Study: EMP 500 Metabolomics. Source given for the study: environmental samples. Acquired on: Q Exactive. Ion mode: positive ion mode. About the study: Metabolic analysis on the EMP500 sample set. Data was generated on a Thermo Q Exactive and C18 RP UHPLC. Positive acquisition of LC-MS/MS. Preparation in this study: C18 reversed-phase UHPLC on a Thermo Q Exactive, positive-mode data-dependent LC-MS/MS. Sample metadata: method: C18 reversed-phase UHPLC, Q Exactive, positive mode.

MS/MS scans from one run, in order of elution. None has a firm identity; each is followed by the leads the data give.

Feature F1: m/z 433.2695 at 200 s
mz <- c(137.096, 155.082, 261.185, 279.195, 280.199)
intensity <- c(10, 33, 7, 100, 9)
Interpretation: Tentative formulas, best first: C24H37N2O5+ 0.27.

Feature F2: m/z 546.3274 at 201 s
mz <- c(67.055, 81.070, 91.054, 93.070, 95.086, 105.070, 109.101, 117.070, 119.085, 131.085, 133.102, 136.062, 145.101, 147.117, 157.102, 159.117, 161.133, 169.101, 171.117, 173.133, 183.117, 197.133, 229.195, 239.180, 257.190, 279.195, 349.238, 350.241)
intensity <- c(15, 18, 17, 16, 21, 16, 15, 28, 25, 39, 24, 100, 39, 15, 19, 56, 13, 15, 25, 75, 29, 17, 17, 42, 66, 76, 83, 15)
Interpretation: Likely formula C27H44O10 ([M+NH4]+, ion C27H48NO10+). Confidence 0.97.
Peak formulas, by exact mass: m/z 67.055 C5H7+ | m/z 81.070 C6H9+ | m/z 91.054 C7H7+ | m/z 93.070 C7H9+ | m/z 95.086 C7H11+ | m/z 105.070 C8H9+ | m/z 109.101 C8H13+ | m/z 117.070 C9H9+ | m/z 119.085 C9H11+ | m/z 131.085 C10H11+ | m/z 133.102 C10H13+ | m/z 145.101 C11H13+ | m/z 147.117 C11H15+ | m/z 157.102 C12H13+ | m/z 159.117 C12H15+ | m/z 161.133 C12H17+ | m/z 169.101 C13H13+ | m/z 171.117 C13H15+ | m/z 173.133 C13H17+ | m/z 183.117 C14H15+ | m/z 197.133 C15H17+ | m/z 229.195 C17H25+ | m/z 239.180 C18H23+ | m/z 257.190 C18H25O+ | m/z 279.195 C17H27O3+ | m/z 349.238 C21H33O4+

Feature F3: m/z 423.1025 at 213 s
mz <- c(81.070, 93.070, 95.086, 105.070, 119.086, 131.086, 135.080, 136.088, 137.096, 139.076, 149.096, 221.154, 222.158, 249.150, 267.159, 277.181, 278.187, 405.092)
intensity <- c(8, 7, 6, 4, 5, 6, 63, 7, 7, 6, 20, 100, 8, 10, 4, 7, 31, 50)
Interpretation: Mass differences fit H2O to 405.092. Small ions: 131.086 C10H11+, 119.086 C9H11+, 95.086 C7H11+, 93.070 C7H9+, 81.070 C6H9+.

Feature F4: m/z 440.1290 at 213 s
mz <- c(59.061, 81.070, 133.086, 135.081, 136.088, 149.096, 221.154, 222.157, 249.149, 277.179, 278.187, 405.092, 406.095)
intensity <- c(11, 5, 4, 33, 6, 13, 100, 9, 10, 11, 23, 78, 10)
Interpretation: Mass differences fit H2O + NH3 to 405.092. Small ions: 59.061 C2H7N2+.

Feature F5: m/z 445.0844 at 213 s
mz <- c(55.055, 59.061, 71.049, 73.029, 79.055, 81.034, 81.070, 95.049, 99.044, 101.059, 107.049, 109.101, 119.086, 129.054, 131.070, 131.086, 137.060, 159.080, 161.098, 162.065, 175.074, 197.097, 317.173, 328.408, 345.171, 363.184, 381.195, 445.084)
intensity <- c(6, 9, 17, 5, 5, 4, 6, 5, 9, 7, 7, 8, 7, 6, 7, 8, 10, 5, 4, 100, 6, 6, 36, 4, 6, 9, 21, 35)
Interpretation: Small ions: 131.086 C10H11+, 119.086 C9H11+, 109.101 C8H13+, 81.070 C6H9+, 59.061 C2H7N2+, 55.055 C4H7+.

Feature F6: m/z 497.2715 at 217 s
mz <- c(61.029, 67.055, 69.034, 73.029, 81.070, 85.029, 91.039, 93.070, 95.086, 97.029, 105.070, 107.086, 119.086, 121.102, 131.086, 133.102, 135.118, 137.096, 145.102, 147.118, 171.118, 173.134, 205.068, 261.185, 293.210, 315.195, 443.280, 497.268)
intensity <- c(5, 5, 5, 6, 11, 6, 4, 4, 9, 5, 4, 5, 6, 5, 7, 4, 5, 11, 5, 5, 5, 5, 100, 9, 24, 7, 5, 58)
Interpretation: Small ions: 147.118 C11H15+, 145.102 C11H13+, 135.118 C10H15+, 131.086 C10H11+, 121.102 C9H13+, 119.086 C9H11+, 107.086 C8H11+, 95.086 C7H11+, 85.029 C4H5O2+, 81.070 C6H9+, 73.029 C3H5O2+, 69.034 C4H5O+, 61.029 C2H5O2+. Tentative formulas, best first: C30H41O4S+ 0.14.

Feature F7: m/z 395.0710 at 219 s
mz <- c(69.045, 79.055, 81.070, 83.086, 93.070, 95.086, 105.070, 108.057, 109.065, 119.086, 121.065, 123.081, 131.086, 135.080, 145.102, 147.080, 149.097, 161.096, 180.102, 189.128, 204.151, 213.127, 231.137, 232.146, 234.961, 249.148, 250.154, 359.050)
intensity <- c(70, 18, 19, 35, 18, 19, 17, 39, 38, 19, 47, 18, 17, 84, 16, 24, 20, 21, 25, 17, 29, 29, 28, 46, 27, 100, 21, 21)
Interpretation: Mass differences fit 2 H2O to 359.050. Small ions: 149.097 C10H13O+, 145.102 C11H13+, 131.086 C10H11+, 123.081 C8H11O+, 119.086 C9H11+, 105.070 C8H9+, 95.086 C7H11+, 93.070 C7H9+, 83.086 C6H11+, 81.070 C6H9+, 79.055 C6H7+, 69.045 C3H5N2+. Tentative formulas, best first: C16H20BrN4O3+ 0.13.

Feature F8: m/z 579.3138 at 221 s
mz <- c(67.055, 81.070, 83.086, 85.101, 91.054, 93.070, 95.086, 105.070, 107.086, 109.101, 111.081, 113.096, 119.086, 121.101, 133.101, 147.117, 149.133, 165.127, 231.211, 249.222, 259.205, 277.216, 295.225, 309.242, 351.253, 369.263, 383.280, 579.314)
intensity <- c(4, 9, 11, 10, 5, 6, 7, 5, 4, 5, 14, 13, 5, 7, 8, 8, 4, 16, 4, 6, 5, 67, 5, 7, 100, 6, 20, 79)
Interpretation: Best ion formula, uncertain: C29H48NaO10+. Another ion of the same compound would help confirm this. Confidence 0.60.
Peak formulas, by exact mass: m/z 67.055 C5H7+ | m/z 81.070 C6H9+ | m/z 83.086 C6H11+ | m/z 85.101 C6H13+ | m/z 91.054 C7H7+ | m/z 93.070 C7H9+ | m/z 95.086 C7H11+ | m/z 105.070 C8H9+ | m/z 107.086 C8H11+ | m/z 109.101 C8H13+ | m/z 111.081 C7H11O+ | m/z 113.096 C7H13O+ | m/z 119.086 C9H11+ | m/z 121.101 C9H13+ | m/z 133.101 C10H13+ | m/z 147.117 C11H15+ | m/z 149.133 C11H17+ | m/z 165.127 C11H17O+ | m/z 231.211 C17H27+ | m/z 249.222 C17H29O+ | m/z 259.205 C18H27O+ | m/z 351.253 C21H35O4+ | m/z 579.314 C29H48NaO10+ precursor

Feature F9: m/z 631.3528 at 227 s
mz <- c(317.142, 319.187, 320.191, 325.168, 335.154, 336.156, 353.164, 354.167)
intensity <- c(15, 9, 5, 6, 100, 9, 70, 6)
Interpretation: Best ion formula, uncertain: C33H51N4O6S+. Confidence 0.66.
Peak formulas, by exact mass: m/z 319.187 C14H27N2O6+ | m/z 320.191 C15H30NO4S+ | m/z 353.164 C16H25N4O3S+
Ranked candidates for C33H50N4O6S [M+H]+: 0.49 Remikiren, CC(C)(C)S(=O)(=O)CC(Cc1ccccc1)C(=O)NC(Cc1cnc[nH]1)C(=O)NC(CC1CCCCC1)C(O)C(O)C1CC1 | 0.51 not listed

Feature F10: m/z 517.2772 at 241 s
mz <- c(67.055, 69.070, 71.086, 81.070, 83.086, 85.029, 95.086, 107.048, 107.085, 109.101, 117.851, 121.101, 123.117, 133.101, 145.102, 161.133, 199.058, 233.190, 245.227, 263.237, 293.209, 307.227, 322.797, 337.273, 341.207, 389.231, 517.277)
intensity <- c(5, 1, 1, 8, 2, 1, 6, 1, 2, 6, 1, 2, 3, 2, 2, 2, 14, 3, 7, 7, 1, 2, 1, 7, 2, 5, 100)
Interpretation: Best ion formula, uncertain: C27H42NaO8+. Confidence 0.82.
Peak formulas, by exact mass: m/z 67.055 C5H7+ | m/z 69.070 C5H9+ | m/z 71.086 C5H11+ | m/z 81.070 C6H9+ | m/z 83.086 C6H11+ | m/z 85.029 C4H5O2+ | m/z 95.086 C7H11+ | m/z 107.048 C7H7O+ | m/z 107.085 C8H11+ | m/z 109.101 C8H13+ | m/z 121.101 C9H13+ | m/z 123.117 C9H15+ | m/z 133.101 C10H13+ | m/z 145.102 C11H13+ | m/z 161.133 C12H17+ | m/z 199.058 C7H12NaO5+ | m/z 233.190 C16H25O+ | m/z 245.227 C18H29+ | m/z 263.237 C18H31O+ | m/z 307.227 C19H31O3+ | m/z 341.207 C20H30NaO3+ | m/z 517.277 C27H42NaO8+ precursor

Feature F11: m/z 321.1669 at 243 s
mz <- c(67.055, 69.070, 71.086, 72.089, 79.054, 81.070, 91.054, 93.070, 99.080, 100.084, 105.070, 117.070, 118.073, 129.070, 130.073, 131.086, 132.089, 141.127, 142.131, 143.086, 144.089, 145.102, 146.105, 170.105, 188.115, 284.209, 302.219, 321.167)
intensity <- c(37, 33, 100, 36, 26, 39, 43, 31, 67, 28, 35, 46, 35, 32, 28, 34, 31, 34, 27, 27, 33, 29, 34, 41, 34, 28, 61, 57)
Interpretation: Likely formula C16H26O5 ([M+Na]+, ion C16H26NaO5+). Another ion of the same compound would help confirm this. Confidence 0.77.
Peak formulas, by exact mass: m/z 67.055 C5H7+ | m/z 69.070 C5H9+ | m/z 71.086 C5H11+ | m/z 79.054 C6H7+ | m/z 81.070 C6H9+ | m/z 91.054 C7H7+ | m/z 93.070 C7H9+ | m/z 99.080 C6H11O+ | m/z 105.070 C8H9+ | m/z 117.070 C9H9+ | m/z 129.070 C10H9+ | m/z 131.086 C10H11+ | m/z 141.127 C9H17O+ | m/z 143.086 C11H11+ | m/z 145.102 C11H13+ | m/z 321.167 C16H26NaO5+ precursor

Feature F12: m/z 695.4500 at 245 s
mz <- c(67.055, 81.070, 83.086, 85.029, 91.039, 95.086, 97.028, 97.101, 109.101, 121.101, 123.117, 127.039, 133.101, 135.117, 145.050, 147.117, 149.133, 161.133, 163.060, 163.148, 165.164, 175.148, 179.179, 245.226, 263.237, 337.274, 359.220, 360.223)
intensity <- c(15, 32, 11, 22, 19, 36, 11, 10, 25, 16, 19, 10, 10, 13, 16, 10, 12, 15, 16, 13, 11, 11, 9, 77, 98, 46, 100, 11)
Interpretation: Small ions: 165.164 C12H21+, 163.148 C12H19+, 161.133 C12H17+, 149.133 C11H17+, 147.117 C11H15+, 135.117 C10H15+, 133.101 C10H13+, 123.117 C9H15+, 121.101 C9H13+, 109.101 C8H13+, 97.101 C7H13+, 95.086 C7H11+, 91.039 C3H7O3+, 85.029 C4H5O2+, 83.086 C6H11+, 81.070 C6H9+, 67.055 C5H7+. Tentative formulas, best first: C35H68O11P+ 0.13; C42H63O8+ 0.10.

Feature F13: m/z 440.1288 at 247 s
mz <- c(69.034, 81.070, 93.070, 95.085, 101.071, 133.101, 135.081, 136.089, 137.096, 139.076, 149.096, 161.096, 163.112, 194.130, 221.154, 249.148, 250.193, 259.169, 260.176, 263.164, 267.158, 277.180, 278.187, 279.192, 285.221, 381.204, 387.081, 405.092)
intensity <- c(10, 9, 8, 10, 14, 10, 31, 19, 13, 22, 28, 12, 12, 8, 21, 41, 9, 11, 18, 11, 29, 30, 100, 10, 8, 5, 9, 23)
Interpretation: Mass differences fit H2O + NH3 to 405.092. Small ions: 133.101 C10H13+, 101.071 C4H9N2O+, 95.085 C7H11+, 93.070 C7H9+, 81.070 C6H9+.

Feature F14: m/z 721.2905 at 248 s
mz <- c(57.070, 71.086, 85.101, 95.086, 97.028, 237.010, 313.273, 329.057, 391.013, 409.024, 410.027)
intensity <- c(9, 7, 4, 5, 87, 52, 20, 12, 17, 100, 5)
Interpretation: Small ions: 71.086 C5H11+, 57.070 C4H9+.

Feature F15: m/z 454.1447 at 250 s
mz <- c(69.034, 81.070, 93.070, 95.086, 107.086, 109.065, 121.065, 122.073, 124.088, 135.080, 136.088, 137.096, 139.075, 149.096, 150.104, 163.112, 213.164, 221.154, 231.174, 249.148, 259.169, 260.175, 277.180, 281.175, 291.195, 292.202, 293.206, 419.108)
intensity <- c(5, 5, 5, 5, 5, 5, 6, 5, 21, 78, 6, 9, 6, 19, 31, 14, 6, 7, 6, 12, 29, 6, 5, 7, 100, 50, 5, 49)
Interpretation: Mass differences fit H2O + NH3 to 419.108. Small ions: 93.070 C7H9+.

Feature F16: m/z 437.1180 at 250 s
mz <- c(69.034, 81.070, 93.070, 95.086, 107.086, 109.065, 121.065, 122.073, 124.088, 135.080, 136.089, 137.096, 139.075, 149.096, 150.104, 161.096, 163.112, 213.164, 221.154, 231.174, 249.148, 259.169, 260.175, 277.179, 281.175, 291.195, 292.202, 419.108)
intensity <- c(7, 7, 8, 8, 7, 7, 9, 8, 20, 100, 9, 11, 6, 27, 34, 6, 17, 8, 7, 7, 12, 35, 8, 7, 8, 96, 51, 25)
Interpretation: Mass differences fit H2O to 419.108. Small ions: 107.086 C8H11+, 95.086 C7H11+, 93.070 C7H9+, 81.070 C6H9+. Tentative formulas, best first: C19H26BrN4O3+ 0.08.

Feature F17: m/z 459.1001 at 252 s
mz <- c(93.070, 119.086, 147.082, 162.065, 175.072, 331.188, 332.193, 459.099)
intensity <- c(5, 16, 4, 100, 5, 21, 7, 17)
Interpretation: Small ions: 119.086 C9H11+, 93.070 C7H9+.

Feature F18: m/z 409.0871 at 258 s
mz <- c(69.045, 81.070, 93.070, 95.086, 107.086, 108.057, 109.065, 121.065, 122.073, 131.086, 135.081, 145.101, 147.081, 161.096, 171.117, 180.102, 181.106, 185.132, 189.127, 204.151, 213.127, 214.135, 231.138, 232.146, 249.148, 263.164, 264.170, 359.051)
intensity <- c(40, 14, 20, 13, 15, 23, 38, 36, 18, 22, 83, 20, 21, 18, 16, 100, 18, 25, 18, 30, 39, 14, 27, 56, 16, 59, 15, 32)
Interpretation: Small ions: 171.117 C13H15+, 145.101 C11H13+, 131.086 C10H11+, 107.086 C8H11+, 95.086 C7H11+, 93.070 C7H9+, 81.070 C6H9+, 69.045 C3H5N2+.

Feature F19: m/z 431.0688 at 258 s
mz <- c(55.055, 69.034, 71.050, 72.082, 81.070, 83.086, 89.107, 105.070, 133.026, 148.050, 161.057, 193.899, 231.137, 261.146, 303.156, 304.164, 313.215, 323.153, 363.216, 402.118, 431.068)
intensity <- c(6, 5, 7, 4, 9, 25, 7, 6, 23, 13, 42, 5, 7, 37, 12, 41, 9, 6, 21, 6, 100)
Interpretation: Small ions: 105.070 C8H9+, 89.107 C4H13N2+, 83.086 C6H11+, 81.070 C6H9+, 72.082 C4H10N+, 71.050 C4H7O+, 69.034 C4H5O+, 55.055 C4H7+.
